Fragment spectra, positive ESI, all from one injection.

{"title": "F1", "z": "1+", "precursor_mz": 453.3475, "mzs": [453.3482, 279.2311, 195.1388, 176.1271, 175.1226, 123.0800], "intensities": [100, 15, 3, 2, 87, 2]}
Best ion formula, uncertain: C29H45N2O2+. (p = 0.82). tR 10.2 min.

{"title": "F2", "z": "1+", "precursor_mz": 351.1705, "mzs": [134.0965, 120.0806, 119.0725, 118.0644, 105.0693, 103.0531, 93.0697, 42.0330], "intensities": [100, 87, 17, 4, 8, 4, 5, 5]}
Ranked ion formulas (unconfirmed): C21H23N2O3+, score 0.72. Top candidate: [M+H]+ of C21H22N2O3. By mass alone: 134.0965 C9H12N+, 120.0806 C8H10N+, 105.0693 C8H9+, 93.0697 C7H9+. Possible markers: 120.0806 (phenylalanine immonium). tR 10.2 min.

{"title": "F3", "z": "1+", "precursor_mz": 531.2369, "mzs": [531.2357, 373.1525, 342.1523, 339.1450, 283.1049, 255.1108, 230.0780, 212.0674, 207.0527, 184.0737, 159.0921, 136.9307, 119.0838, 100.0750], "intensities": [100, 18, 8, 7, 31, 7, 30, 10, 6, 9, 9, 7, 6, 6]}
Best ion formula, uncertain: C31H32N4NaO3+. A better scan would help confirm this. (p = 0.73). tR 10.2 min.
Chance of each structure for C31H32N4O3 [M+Na]+: 30% Miyakamide A1, CC(=O)NC(Cc1ccccc1)C(=O)N(C)C(Cc1ccccc1)C(=O)NC=Cc1c[nH]c2ccccc12; 70% other

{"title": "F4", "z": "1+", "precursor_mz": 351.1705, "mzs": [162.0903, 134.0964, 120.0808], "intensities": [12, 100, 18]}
Ranked ion formulas (unconfirmed): C21H23N2O3+, score 0.63. Top candidate: [M+H]+ of C21H22N2O3. By mass alone: 134.0964 C9H12N+, 120.0808 C8H10N+. Possible markers: 120.0808 (phenylalanine immonium). tR 10.2 min.

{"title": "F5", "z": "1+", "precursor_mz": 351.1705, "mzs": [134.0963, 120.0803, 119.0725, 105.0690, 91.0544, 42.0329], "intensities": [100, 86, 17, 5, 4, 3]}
Ranked ion formulas (unconfirmed): C21H23N2O3+, score 0.71. Top candidate: [M+H]+ of C21H22N2O3. By mass alone: 134.0963 C9H12N+, 120.0803 C8H10N+, 105.0690 C8H9+. Possible markers: 120.0803 (phenylalanine immonium). tR 10.2 min.

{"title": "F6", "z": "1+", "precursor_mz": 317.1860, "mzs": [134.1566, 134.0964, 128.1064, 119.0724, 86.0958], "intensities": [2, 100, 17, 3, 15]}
Best ion formula, uncertain: C18H25N2O3+. Likely class: Carboxylic acids and derivatives. Possibly formed in the source. (p = 0.89). tR 10.2 min.

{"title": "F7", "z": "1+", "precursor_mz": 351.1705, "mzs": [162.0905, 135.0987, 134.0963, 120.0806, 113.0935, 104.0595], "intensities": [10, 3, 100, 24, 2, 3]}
By mass alone: 134.0963 C9H12N+, 120.0806 C8H10N+. Possible markers: 120.0806 (phenylalanine immonium). tR 10.3 min.

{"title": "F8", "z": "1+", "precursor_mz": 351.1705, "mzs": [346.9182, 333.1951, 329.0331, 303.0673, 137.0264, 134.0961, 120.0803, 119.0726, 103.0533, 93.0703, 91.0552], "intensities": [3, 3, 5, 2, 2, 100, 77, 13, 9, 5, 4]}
Ranked ion formulas (unconfirmed): C21H23N2O3+, score 0.67. Top candidate: [M+H]+ of C21H22N2O3. By mass alone: 134.0961 C9H12N+, 120.0803 C8H10N+, 103.0533 C8H7+, 93.0703 C7H9+. Possible markers: 120.0803 (phenylalanine immonium). tR 10.3 min.

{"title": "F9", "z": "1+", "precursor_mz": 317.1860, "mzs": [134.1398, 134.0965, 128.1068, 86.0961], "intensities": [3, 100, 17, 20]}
Best ion formula, uncertain: C18H25N2O3+. Likely class: Carboxylic acids and derivatives. Possibly formed in the source. (p = 0.89). tR 10.3 min.

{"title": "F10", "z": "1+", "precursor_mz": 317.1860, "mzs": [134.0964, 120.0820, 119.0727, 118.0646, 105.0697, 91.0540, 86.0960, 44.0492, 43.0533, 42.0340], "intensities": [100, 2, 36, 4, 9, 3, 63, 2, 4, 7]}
Best ion formula, uncertain: C18H25N2O3+. A better scan would help confirm this. (p = 0.87). tR 10.3 min.
Chance of each structure for C18H26N2O4 [M+H-H2O]+: 28% Simplicilliumtide H, CCC(C)C(NC(C)=O)C(=O)N(C)C(Cc1ccccc1)C(=O)O; 4% CC(=O)NC(CC(C)C)C(=O)N(C)C(Cc1ccccc1)C(=O)O (in silico); 68% other

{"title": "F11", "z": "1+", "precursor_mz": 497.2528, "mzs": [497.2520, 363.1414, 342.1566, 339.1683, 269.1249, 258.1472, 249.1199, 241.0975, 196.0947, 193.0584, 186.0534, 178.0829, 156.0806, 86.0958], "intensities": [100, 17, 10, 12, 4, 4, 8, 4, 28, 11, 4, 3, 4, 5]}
Tentatively Aspergillamide B, CC(=O)NC(CC(C)C)C(=O)N(C)C(Cc1ccccc1)C(=O)NC=Cc1c[nH]c2ccccc12 or a related isomer (C28H34N4O3, [M+Na]+). (p = 0.62). tR 10.3 min.
Chance of each structure for C28H34N4O3 [M+Na]+: 62% Aspergillamide B, CC(=O)NC(CC(C)C)C(=O)N(C)C(Cc1ccccc1)C(=O)NC=Cc1c[nH]c2ccccc12; 7% CCC(C)C(NC(C)=O)C(=O)N(C)C(Cc1ccccc1)C(=O)NC=Cc1c[nH]c2ccccc12; 31% other

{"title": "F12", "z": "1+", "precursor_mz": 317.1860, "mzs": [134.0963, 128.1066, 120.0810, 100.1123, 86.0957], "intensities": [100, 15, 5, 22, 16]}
Best ion formula, uncertain: C18H25N2O3+. A better scan would help confirm this. (p = 0.87). tR 10.3 min.
Chance of each structure for C18H26N2O4 [M+H-H2O]+: 28% Simplicilliumtide H, CCC(C)C(NC(C)=O)C(=O)N(C)C(Cc1ccccc1)C(=O)O; 4% CC(=O)NC(CC(C)C)C(=O)N(C)C(Cc1ccccc1)C(=O)O (in silico); 68% other

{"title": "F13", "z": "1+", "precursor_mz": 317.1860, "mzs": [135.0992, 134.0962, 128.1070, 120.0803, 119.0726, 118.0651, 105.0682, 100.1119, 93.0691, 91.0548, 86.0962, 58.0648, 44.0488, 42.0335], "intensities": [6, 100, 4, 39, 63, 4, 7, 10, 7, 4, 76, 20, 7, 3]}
Best ion formula, uncertain: C18H25N2O3+. A better scan would help confirm this. (p = 0.87). tR 10.3 min.
Chance of each structure for C18H26N2O4 [M+H-H2O]+: 28% Simplicilliumtide H, CCC(C)C(NC(C)=O)C(=O)N(C)C(Cc1ccccc1)C(=O)O; 4% CC(=O)NC(CC(C)C)C(=O)N(C)C(Cc1ccccc1)C(=O)O (in silico); 68% other

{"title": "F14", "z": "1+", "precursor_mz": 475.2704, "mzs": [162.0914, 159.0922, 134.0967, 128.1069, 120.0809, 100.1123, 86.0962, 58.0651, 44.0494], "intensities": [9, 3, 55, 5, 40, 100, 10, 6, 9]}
Best ion formula, uncertain: C28H35N4O3+. Likely class: Carboxylic acids and derivatives. (p = 0.79). tR 10.3 min.

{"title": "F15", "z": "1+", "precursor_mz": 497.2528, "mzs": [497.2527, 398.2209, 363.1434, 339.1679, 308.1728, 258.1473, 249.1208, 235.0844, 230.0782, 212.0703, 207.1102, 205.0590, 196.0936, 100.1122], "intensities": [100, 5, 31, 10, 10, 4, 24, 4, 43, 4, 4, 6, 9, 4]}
Tentatively Aspergillamide B, CC(=O)NC(CC(C)C)C(=O)N(C)C(Cc1ccccc1)C(=O)NC=Cc1c[nH]c2ccccc12 or a related isomer (C28H34N4O3, [M+Na]+). A better scan would help confirm this. (p = 0.58). tR 10.3 min.
Chance of each structure for C28H34N4O3 [M+Na]+: 58% Aspergillamide B, CC(=O)NC(CC(C)C)C(=O)N(C)C(Cc1ccccc1)C(=O)NC=Cc1c[nH]c2ccccc12; 5% CCC(C)C(NC(C)=O)C(=O)N(C)C(Cc1ccccc1)C(=O)NC=Cc1c[nH]c2ccccc12; 37% other

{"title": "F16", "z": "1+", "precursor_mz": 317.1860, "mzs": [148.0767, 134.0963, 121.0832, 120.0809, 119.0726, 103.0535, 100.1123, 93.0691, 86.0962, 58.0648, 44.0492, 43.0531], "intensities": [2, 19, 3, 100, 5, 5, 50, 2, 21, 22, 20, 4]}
Best ion formula, uncertain: C18H25N2O3+. A better scan would help confirm this. (p = 0.87). tR 10.3 min.
Chance of each structure for C18H26N2O4 [M+H-H2O]+: 28% Simplicilliumtide H, CCC(C)C(NC(C)=O)C(=O)N(C)C(Cc1ccccc1)C(=O)O; 4% CC(=O)NC(CC(C)C)C(=O)N(C)C(Cc1ccccc1)C(=O)O (in silico); 68% other

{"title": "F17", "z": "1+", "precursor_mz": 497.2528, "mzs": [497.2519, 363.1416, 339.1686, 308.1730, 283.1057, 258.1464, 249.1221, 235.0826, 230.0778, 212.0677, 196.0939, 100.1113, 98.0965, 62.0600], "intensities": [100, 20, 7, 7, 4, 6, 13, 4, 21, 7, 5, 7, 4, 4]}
Tentatively Aspergillamide B, CC(=O)NC(CC(C)C)C(=O)N(C)C(Cc1ccccc1)C(=O)NC=Cc1c[nH]c2ccccc12 or a related isomer (C28H34N4O3, [M+Na]+). A better scan would help confirm this. (p = 0.52). tR 10.4 min.
Chance of each structure for C28H34N4O3 [M+Na]+: 52% Aspergillamide B, CC(=O)NC(CC(C)C)C(=O)N(C)C(Cc1ccccc1)C(=O)NC=Cc1c[nH]c2ccccc12; 5% CCC(C)C(NC(C)=O)C(=O)N(C)C(Cc1ccccc1)C(=O)NC=Cc1c[nH]c2ccccc12; 43% other

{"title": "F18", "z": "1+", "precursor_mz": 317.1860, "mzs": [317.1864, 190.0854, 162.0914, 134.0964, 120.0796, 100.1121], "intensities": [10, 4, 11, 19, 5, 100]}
Best ion formula, uncertain: C18H25N2O3+. A better scan would help confirm this. (p = 0.86). tR 10.4 min.
Chance of each structure for C18H26N2O4 [M+H-H2O]+: 28% Simplicilliumtide H, CCC(C)C(NC(C)=O)C(=O)N(C)C(Cc1ccccc1)C(=O)O; 4% CC(=O)NC(CC(C)C)C(=O)N(C)C(Cc1ccccc1)C(=O)O (in silico); 68% other

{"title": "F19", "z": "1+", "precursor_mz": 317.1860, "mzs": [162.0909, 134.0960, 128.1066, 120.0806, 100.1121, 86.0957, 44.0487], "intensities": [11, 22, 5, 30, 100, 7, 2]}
Best ion formula, uncertain: C18H25N2O3+. A better scan would help confirm this. (p = 0.86). tR 10.4 min.
Chance of each structure for C18H26N2O4 [M+H-H2O]+: 28% Simplicilliumtide H, CCC(C)C(NC(C)=O)C(=O)N(C)C(Cc1ccccc1)C(=O)O; 4% CC(=O)NC(CC(C)C)C(=O)N(C)C(Cc1ccccc1)C(=O)O (in silico); 68% other

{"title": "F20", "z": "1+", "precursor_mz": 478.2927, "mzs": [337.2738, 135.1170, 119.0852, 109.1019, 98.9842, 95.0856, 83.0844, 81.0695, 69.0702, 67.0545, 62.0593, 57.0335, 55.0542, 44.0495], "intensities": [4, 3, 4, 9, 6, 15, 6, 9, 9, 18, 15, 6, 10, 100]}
Likely formula C23H44NO7P ([M+H]+, ion C23H45NO7P+). Likely class: Glycerophospholipids. (p = 0.97). tR 10.4 min.

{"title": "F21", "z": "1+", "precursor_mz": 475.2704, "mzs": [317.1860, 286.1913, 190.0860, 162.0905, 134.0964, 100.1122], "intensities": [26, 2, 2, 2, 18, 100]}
Likely formula C28H34N4O3 ([M+H]+, ion C28H35N4O3+). Likely class: Carboxylic acids and derivatives. (p = 0.78). tR 10.4 min.
Chance of each structure for C28H34N4O3 [M+H]+: 18% CC(=O)NC(Cc1ccccc1)C(=O)N(C)C(CC(C)C)C(=O)NC=Cc1c[nH]c2ccccc12 (in silico); 82% other

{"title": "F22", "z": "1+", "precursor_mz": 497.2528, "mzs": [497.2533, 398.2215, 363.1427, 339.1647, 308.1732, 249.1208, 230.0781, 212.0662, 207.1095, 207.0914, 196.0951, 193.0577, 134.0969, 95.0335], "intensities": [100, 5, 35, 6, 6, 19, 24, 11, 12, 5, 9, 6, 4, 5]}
Tentatively Aspergillamide B, CC(=O)NC(CC(C)C)C(=O)N(C)C(Cc1ccccc1)C(=O)NC=Cc1c[nH]c2ccccc12 or a related isomer (C28H34N4O3, [M+Na]+). A better scan would help confirm this. (p = 0.54). tR 10.4 min.
Chance of each structure for C28H34N4O3 [M+Na]+: 54% Aspergillamide B, CC(=O)NC(CC(C)C)C(=O)N(C)C(Cc1ccccc1)C(=O)NC=Cc1c[nH]c2ccccc12; 5% CCC(C)C(NC(C)=O)C(=O)N(C)C(Cc1ccccc1)C(=O)NC=Cc1c[nH]c2ccccc12; 41% other

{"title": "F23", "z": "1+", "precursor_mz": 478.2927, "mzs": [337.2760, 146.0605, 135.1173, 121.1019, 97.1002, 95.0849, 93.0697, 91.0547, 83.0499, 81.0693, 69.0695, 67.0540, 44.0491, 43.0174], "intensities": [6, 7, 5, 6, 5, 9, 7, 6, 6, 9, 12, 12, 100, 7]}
Likely formula C23H44NO7P ([M+H]+, ion C23H45NO7P+). Likely class: Glycerophospholipids. (p = 0.95). tR 10.4 min.

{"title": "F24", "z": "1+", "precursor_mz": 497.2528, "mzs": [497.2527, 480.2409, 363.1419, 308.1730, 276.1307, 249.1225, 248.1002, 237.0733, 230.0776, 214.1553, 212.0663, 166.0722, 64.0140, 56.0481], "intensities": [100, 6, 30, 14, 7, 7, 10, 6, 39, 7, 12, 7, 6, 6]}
Tentatively Aspergillamide B, CC(=O)NC(CC(C)C)C(=O)N(C)C(Cc1ccccc1)C(=O)NC=Cc1c[nH]c2ccccc12 or a related isomer (C28H34N4O3, [M+Na]+). A better scan would help confirm this. (p = 0.54). tR 10.4 min.
Chance of each structure for C28H34N4O3 [M+Na]+: 54% Aspergillamide B, CC(=O)NC(CC(C)C)C(=O)N(C)C(Cc1ccccc1)C(=O)NC=Cc1c[nH]c2ccccc12; 5% CCC(C)C(NC(C)=O)C(=O)N(C)C(Cc1ccccc1)C(=O)NC=Cc1c[nH]c2ccccc12; 41% other

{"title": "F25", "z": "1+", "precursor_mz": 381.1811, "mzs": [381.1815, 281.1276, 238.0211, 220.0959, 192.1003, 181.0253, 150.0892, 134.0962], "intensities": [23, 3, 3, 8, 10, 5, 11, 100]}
Best ion formula, uncertain: C22H25N2O4+. A better scan would help confirm this. (p = 0.70). tR 10.4 min.

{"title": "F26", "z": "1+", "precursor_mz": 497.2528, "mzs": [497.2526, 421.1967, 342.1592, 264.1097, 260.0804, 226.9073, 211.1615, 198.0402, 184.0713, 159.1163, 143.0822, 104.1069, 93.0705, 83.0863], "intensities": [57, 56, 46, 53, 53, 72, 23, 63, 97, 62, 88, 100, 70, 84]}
By mass alone: 159.1163 C12H15+, 104.1069 C5H14NO+, 93.0705 C7H9+. Possible markers: 104.1069 (choline). tR 10.5 min.

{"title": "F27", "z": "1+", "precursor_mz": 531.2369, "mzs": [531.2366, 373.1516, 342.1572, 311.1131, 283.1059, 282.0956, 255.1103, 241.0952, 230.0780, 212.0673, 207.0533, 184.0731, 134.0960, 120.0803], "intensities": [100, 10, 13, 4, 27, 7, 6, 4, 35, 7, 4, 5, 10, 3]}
Likely Miyakamide A1, CC(=O)NC(Cc1ccccc1)C(=O)N(C)C(Cc1ccccc1)C(=O)NC=Cc1c[nH]c2ccccc12 or a close isomer (C31H32N4O3, [M+Na]+). (p = 0.73). tR 10.5 min.
Chance of each structure for C31H32N4O3 [M+Na]+: 73% Miyakamide A1, CC(=O)NC(Cc1ccccc1)C(=O)N(C)C(Cc1ccccc1)C(=O)NC=Cc1c[nH]c2ccccc12; 27% other

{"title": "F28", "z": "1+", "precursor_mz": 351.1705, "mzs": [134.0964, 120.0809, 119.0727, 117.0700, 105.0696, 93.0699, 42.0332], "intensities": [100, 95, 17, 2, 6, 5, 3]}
Ranked ion formulas (unconfirmed): C21H23N2O3+, score 0.75. Top candidate: [M+H]+ of C21H22N2O3. By mass alone: 134.0964 C9H12N+, 120.0809 C8H10N+, 105.0696 C8H9+. Possible markers: 120.0809 (phenylalanine immonium). tR 10.5 min.

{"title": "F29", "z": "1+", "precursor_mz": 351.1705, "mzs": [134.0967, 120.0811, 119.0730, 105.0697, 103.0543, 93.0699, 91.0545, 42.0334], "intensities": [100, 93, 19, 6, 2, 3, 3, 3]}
Ranked ion formulas (unconfirmed): C21H23N2O3+, score 0.66. Top candidate: [M+H]+ of C21H22N2O3. By mass alone: 134.0967 C9H12N+, 120.0811 C8H10N+, 105.0697 C8H9+. Possible markers: 120.0811 (phenylalanine immonium). tR 10.5 min.

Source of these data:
Sample origin: Aspergillus section Flavi
MS platform: Agilent Quadrupole Time-of-Flight LC/MS
Preparation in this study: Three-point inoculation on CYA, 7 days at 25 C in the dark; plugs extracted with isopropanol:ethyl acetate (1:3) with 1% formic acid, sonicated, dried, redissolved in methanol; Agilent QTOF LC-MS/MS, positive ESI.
Material: agar culture plugs
Time: 7 days
Extract: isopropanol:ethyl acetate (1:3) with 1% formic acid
Medium: Czapek yeast agar (CYA)
Title: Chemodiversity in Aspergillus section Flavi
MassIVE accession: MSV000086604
